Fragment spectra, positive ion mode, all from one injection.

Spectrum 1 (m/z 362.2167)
S [over 20%] | 99.0439 [C5H7O2+]	97.0648 [C6H9O+]	113.0597 [C6H9O2+]	101.0598 [C5H9O2+]	115.0753 [C6H11O2+]	119.0854 [C9H11+]	111.0806 [C7H11O+]	123.0806 [C8H11O+]
M [5 to 20%] | 131.0700 [C6H11O3+]	141.0906 [C8H13O2+]	109.1017 [C8H13+]	93.0702 [C7H9+]	172.9135	143.8420	203.0936
Call: Likely formula C17H28O7 ([M+NH4]+, ion C17H32NO7+). Retention 736 s.

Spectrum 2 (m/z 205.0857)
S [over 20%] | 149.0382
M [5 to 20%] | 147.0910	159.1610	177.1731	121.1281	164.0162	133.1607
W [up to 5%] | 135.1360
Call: Best ion formula, uncertain: C12H13O3+. Retention 738 s.

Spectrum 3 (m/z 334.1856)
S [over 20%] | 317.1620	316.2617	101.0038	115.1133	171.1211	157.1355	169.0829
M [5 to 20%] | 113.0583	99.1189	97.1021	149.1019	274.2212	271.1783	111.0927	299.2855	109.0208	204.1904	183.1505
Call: No confident formula. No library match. Retention 729 s.

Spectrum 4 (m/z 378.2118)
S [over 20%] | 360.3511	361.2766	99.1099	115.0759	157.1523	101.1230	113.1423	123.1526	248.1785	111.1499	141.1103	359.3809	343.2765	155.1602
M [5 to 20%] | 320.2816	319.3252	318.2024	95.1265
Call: By mass alone: 115.0759 C6H11O2+. No confident formula. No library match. Retention 734 s.

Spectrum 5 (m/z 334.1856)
S [over 20%] | 97.0646 [C6H9O+]	101.0595 [C5H9O2+]	169.0867 [C9H13O3+]	316.1877	113.0587 [C6H9O2+]	99.0439 [C5H7O2+]	115.0757 [C6H11O2+]	131.0703 [C6H11O3+]	109.0650 [C7H9O+]	123.0796 [C8H11O+]	127.0756 [C7H11O2+]	316.2215	135.1173 [C10H15+]	266.9610	111.9950	111.0812 [C7H11O+]	310.7462	164.1060 [C10H14NO+]
Call: Best ion formula, uncertain: C15H28NO7+. The call may need more than this one scan. Retention 728 s.

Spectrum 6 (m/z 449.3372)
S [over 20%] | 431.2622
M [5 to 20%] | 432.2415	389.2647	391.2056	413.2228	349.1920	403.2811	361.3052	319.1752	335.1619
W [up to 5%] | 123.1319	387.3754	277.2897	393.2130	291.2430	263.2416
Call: Best ion formula, uncertain: C26H45N2O4+. A better scan would help confirm this. Much of the strong signal is not assigned to this ion. Retention 731 s.

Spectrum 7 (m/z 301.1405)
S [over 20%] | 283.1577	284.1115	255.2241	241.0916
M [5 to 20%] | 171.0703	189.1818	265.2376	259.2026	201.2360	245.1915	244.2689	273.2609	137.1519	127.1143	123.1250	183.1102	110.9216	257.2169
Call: Composition C16H22NaO4+; not identified further. A better scan would help confirm this. Much of the strong signal is not assigned to this ion. Retention 725 s.

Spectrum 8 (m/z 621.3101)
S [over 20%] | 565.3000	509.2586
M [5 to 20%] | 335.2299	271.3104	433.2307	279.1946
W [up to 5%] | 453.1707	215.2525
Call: Composition C33H51O7P2+; not identified further. A better scan would help confirm this. Much of the strong signal is not assigned to this ion. Retention 739 s.

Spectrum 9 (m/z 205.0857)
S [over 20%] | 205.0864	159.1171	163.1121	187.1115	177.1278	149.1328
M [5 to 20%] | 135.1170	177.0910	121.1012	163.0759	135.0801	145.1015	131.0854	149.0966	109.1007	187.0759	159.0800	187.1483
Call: Best ion formula, uncertain: C12H13O3+. A better scan would help confirm this. Retention 737 s.

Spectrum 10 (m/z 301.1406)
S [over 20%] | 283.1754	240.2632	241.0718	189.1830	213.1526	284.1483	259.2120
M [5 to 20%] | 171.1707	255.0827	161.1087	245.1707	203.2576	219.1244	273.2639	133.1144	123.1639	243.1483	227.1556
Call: Best ion formula, uncertain: C16H22NaO4+. A better scan would help confirm this. Much of the strong signal is not assigned to this ion. Retention 737 s.

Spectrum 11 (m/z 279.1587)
S [over 20%] | 149.0234 [C8H5O3+]	279.1570 [precursor]
M [5 to 20%] | 137.0966 [C9H13O+]	261.1476 [C16H21O3+ (H2O lost)]
W [up to 5%] | 109.1008 [C8H13+]	191.1429 [C13H19O+ (C3H4O3 lost)]	261.2212	95.0855 [C7H11+]	219.1725
Call: Likely formula C16H22O4 ([M+H]+, ion C16H23O4+). Class: Benzene and substituted derivatives. Retention 731 s.
Ranked candidates for C16H22O4 [M+H]+: 30% Dibutyl phthalate, CCCCOC(=O)c1ccccc1C(=O)OCCCC; 7% Diisobutyl phthalate, CC(C)COC(=O)c1ccccc1C(=O)OCC(C)C; 5% MEHP, CCCCC(CC)COC(=O)c1ccccc1C(=O)O; 58% other

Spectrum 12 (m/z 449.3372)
S [over 20%] | 431.3133	115.0752 [C6H11O2+]	109.1010 [C8H13+]	123.1165 [C9H15+]	97.0641 [C6H9O+]	123.0806 [C8H11O+]	95.0848 [C7H11+]	389.2328	361.2630 [C25H33N2+ (CH12O4 lost)]	99.0440 [C5H7O2+]	137.0966 [C9H13O+]	101.0597 [C5H9O2+]	169.0869	219.0995	233.2884	434.1658	295.2032	384.8694
Call: Best ion formula, uncertain: C26H45N2O4+. A better scan would help confirm this. Retention 730 s.

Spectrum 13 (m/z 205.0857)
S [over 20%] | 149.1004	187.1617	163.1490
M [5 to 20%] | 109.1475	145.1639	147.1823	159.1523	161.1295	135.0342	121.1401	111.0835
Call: Best ion formula, uncertain: C12H13O3+. A better scan would help confirm this. Much of the strong signal is not assigned to this ion. Retention 727 s.

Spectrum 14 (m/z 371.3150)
S [over 20%] | 129.0548 [C6H9O3+]	111.0441 [C6H7O2+]	101.0597 [C5H9O2+]
M [5 to 20%] | 147.0654 [C6H11O4+]
Call: Likely Di(2-ethylhexyl) adipate, CCCCC(CC)COC(=O)CCCCC(=O)OCC(CC)CCCC (C22H42O4, [M+H]+). Retention 727 s.
Ranked candidates for C22H42O4 [M+H]+: 76% Di(2-ethylhexyl) adipate, CCCCC(CC)COC(=O)CCCCC(=O)OCC(CC)CCCC; 7% Dioctyl adipate, CCCCCCCCOC(=O)CCCCC(=O)OCCCCCCCC; 17% other

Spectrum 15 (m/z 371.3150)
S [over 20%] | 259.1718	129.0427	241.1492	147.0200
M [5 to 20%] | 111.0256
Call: Composition C22H43O4+; not identified further. A better scan would help confirm this. Much of the strong signal is not assigned to this ion. Retention 728 s.

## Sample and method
Organism: Homo sapiens
Acquired on: LTQ Orbitrap Velos
Extract: chloroform/methanol lipid phase (MPLEx)
Material: hepatocarcinoma cell line cells
Treatment: mock infection (no virus)
Method: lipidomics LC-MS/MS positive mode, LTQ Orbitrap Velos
Time: 72 h
Title: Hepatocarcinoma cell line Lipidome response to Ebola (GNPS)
